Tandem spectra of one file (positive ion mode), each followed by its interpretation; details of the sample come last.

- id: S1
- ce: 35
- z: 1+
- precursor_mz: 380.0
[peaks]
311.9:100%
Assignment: Reads as inorganic or metal-containing ion. This scan alone may not settle the call. Retention 16.6 min.

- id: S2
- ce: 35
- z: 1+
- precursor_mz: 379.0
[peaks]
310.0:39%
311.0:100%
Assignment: Reads as inorganic or metal-containing ion. This scan alone may not settle the call. Retention 16.7 min.

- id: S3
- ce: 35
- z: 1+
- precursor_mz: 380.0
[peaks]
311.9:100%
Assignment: Reads as inorganic or metal-containing ion. This scan alone may not settle the call. Retention 16.7 min.

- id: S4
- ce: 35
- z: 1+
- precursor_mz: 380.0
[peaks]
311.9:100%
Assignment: Reads as inorganic or metal-containing ion. This scan alone may not settle the call. Retention 16.7 min.

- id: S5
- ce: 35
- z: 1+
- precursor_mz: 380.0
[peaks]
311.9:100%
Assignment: Reads as inorganic or metal-containing ion. This scan alone may not settle the call. Retention 16.7 min.

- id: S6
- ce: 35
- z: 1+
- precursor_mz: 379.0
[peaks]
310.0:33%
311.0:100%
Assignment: Reads as inorganic or metal-containing ion. This scan alone may not settle the call. Retention 16.7 min.

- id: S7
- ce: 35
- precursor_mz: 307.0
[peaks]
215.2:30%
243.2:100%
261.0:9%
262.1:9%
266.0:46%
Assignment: Reads as inorganic or metal-containing ion. This scan alone may not settle the call. Retention 16.8 min.

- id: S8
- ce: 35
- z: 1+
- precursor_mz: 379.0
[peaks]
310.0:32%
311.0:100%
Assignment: Reads as inorganic or metal-containing ion. This scan alone may not settle the call. Retention 16.8 min.

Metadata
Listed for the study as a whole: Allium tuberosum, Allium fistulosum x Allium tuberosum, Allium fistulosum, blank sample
Mass spectrometer: LTQ-FT (Thermo Fisher Scientific)
Sample: tissue: leaf; cultivar: Nakamidori; organism: Allium fistulosum x Allium tuberosum
Dataset: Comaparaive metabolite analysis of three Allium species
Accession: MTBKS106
